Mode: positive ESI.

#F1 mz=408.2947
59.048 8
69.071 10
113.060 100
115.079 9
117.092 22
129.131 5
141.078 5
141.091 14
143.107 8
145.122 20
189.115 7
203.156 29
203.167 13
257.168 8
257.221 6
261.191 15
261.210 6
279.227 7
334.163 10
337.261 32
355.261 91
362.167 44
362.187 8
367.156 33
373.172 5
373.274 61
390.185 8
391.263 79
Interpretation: Low-mass fragments fit 69.071 C5H9+, 59.048 C3H7O+. No confident formula. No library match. tR 1191 s.

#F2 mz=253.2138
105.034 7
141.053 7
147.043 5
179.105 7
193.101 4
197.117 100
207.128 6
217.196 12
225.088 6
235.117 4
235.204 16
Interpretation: Ion formula probably C16H29O2+. A better scan would help confirm this. tR 1191 s.

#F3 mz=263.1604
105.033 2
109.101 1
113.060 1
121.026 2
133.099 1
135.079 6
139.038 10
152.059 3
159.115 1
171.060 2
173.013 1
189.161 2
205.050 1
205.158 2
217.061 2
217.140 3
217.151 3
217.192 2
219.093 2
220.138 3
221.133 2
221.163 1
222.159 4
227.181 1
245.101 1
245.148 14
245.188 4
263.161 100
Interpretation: Ion formula probably C16H23O3+. A better scan would help confirm this. tR 1191 s.

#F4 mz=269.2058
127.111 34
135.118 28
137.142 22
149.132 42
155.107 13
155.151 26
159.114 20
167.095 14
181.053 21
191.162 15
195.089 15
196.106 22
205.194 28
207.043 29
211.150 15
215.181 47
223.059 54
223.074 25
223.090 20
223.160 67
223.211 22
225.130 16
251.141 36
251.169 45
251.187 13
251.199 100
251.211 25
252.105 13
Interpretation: Losses from the precursor: C6H6 to 191.162. Low-mass fragments fit 135.118 C10H15+. No confident formula. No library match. tR 1192 s.

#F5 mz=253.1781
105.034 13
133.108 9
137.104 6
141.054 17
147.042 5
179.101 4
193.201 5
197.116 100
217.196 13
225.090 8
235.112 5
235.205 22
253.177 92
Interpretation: Losses from the precursor: C4H8 to 197.116. Tentative formulas, best first: C15H25O3+, score 0.71. Top candidate: [M+H]+ of C15H24O3. If C15H25O3+: main product ions: 197.116 C11H17O3+, 141.054 C7H9O3+, 105.034 C7H5O+. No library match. tR 1193 s.

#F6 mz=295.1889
133.064 40 C9H9O+ loss of C8H18O3
133.096 18
135.116 16 C10H15+ loss of C7H12O4
161.126 11
165.127 14 C11H17O+ loss of C6H10O3
171.103 24 C9H15O3+ loss of C8H12O
175.115 13
177.127 9 C12H17O+ loss of C5H10O3
179.108 11 C11H15O2+ loss of C6H12O2
189.159 12
193.125 44 C12H17O2+ loss of C5H10O2
203.100 8
207.150 18
209.116 27 C12H17O3+ loss of C5H10O
217.118 21
217.159 15 C15H21O+ loss of C2H6O3
221.117 100 C13H17O3+ loss of C4H10O
221.184 13
237.132 9
239.128 94 C13H19O4+ loss of C4H8
249.181 20
259.166 25
277.091 12
277.118 9
277.175 67
277.198 35
277.215 91
295.186 33
Interpretation: Ion formula probably C17H27O4+. tR 1193 s.

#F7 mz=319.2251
131.081 4
133.100 19 C10H13+ loss of C10H18O3
147.117 7 C11H15+ loss of C9H16O3
151.109 19
163.102 4
175.076 5 C11H11O2+ loss of C9H20O
177.091 13 C11H13O2+ loss of C9H18O
189.091 10 C12H13O2+ loss of C8H18O
191.105 6 C12H15O2+ loss of C8H16O
195.066 8
199.144 13
202.110 8
203.104 5
207.099 7
225.161 5
227.146 4
227.157 5
233.144 4
233.159 13
243.174 8 C17H23O+ loss of C3H8O2
245.150 16
259.196 4
273.220 15 C19H29O+ loss of CH2O2
283.208 10 C20H27O+ loss of 2 H2O
300.871 5
301.182 12
301.216 60 C20H29O2+ loss of H2O
319.227 100 C20H31O3+ precursor
Interpretation: Ion C20H31O3+, likely [M+H]+ of C20H30O3; structure open. tR 1193 s.

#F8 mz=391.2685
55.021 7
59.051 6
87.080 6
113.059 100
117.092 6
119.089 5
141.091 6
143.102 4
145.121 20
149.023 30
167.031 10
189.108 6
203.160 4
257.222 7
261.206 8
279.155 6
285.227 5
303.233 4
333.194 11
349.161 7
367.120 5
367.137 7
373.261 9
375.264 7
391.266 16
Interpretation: Low-mass fragments fit 59.051 C3H7O+. Tentative formulas, best first: C21H35N4O3+, score 0.28. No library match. tR 1193 s.

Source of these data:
Mass spectrometer: TripleTOF 5600
Preparation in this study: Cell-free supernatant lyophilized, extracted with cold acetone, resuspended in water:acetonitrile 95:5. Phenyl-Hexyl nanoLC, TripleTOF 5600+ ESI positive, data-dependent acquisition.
Material: culture medium
Treatment: 1 M NaCl (optimal)
Run type: medium control
Method: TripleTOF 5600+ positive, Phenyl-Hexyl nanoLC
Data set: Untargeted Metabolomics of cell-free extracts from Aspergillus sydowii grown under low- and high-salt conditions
Tags: untargeted metabolomics, exometabolome, aspergillus
Accession: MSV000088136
